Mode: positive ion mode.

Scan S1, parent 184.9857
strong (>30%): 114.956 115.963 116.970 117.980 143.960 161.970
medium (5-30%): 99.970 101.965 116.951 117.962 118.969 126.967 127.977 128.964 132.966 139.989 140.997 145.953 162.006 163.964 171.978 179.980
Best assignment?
Likely inorganic or metal-containing ion. Confidence 0.80. It comes off at 7.5 min.

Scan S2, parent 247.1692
strong (>30%): 124.087 [C6H10N3+]
medium (5-30%): 80.948 125.091 207.142 247.169
weak (<5%): 83.064 206.136
What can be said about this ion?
Tentative composition C12H19N6+. A better scan would help confirm this. Confidence 0.84. It comes off at 7.2 min.

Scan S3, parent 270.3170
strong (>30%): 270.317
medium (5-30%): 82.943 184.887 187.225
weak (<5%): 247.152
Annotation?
Tentative composition C18H40N+. A better scan would help confirm this. It comes off at 6.9 min.

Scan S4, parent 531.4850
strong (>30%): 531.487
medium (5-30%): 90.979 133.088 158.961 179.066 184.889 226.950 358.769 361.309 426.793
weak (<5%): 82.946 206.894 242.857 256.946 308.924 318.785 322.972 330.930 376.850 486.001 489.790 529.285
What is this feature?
Composition C32H64N2NaO2+; not identified further. Another ion of the same compound would help confirm this. It comes off at 7.1 min.

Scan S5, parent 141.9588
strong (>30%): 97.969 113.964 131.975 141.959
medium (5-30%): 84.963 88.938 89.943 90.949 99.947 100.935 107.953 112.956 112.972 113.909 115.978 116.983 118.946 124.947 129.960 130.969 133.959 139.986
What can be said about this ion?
Likely inorganic or metal-containing ion. Confidence 0.80. It comes off at 7.6 min.

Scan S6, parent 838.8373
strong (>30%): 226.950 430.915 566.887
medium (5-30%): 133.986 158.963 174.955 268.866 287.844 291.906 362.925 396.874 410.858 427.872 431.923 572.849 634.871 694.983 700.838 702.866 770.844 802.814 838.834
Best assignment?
Reads as salt cluster ion (C12H12O24Na13+). A better scan would help confirm this. Confidence 0.70. It comes off at 7.5 min.

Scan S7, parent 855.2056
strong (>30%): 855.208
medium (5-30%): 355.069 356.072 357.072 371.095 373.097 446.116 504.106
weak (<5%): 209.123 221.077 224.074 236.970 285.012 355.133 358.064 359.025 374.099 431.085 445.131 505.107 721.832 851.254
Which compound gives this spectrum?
Likely siloxane background ion. A better scan would help confirm this. Confidence 0.93. It comes off at 6.8 min.

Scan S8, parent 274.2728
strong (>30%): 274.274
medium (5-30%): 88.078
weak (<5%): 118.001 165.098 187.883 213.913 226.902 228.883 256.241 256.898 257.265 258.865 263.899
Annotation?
Tentative composition C16H36NO2+. A better scan would help confirm this. It comes off at 7.5 min.

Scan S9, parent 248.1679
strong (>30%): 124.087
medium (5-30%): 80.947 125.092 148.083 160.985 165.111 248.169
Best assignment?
Tentative composition C12H19N6+. The selected precursor is its M+1 isotope peak. Confidence 0.83. It comes off at 7.0 min.

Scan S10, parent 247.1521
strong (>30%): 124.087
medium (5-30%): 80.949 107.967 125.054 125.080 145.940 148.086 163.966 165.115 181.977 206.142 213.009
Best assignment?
Tentative formulas, best first: C12H23O5+ (35% of fragment height). It comes off at 7.0 min.

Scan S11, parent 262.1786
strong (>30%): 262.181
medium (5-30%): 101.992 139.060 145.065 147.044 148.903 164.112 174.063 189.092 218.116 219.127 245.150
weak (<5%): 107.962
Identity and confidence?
Tentative composition C16H24NO2+. A better scan would help confirm this. It comes off at 7.4 min.

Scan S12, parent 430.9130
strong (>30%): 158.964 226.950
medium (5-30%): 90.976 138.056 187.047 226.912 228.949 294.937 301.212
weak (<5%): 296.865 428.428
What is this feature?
Likely inorganic or metal-containing ion. Confidence 0.80. It comes off at 7.5 min.

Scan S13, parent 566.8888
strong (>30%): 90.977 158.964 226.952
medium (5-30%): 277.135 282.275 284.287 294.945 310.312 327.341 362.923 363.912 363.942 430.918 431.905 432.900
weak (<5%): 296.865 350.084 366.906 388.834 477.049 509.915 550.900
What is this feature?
Likely inorganic or metal-containing ion. Confidence 0.80. It comes off at 7.5 min.

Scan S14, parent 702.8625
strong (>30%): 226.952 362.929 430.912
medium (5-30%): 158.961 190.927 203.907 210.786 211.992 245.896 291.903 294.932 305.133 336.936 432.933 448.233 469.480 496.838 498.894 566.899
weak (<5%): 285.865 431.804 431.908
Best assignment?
Reads as salt cluster ion (C10H6O16F6Na9+). Confidence 0.91. It comes off at 7.5 min.

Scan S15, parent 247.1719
strong (>30%): 124.087
medium (5-30%): 80.948 125.058 [C7H9O2+] 125.090 145.966 148.086 165.111 206.141
weak (<5%): 119.957 123.119 149.090
Which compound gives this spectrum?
Tentative composition C16H23O2+. A better scan would help confirm this. Confidence 0.71. It comes off at 7.3 min.

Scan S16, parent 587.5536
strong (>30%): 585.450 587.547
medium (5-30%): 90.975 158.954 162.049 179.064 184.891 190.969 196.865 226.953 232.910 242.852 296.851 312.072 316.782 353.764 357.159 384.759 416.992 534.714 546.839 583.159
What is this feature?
Composition C36H72N2NaO2+; not identified further. Another ion of the same compound would help confirm this. It comes off at 7.4 min.

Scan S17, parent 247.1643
strong (>30%): 124.086 [C6H10N3+]
medium (5-30%): 80.949 125.090 148.090 165.115 247.167 [C12H19N6+ precursor]
weak (<5%): 139.987 185.888 206.142
What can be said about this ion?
Tentative composition C12H19N6+. A better scan would help confirm this. Confidence 0.89. It comes off at 7.0 min.

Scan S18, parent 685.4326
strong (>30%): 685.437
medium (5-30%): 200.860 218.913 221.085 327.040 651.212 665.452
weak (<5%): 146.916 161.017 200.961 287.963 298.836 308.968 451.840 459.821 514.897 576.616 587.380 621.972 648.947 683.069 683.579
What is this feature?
Tentative composition C42H63NaO4P+. Another ion of the same compound would help confirm this. It comes off at 7.3 min.

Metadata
Instrument: maXis
Study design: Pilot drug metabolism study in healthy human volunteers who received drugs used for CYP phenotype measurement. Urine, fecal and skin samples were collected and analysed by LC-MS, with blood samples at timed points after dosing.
Run type: blank
Data set: DrugMetabolism
MassIVE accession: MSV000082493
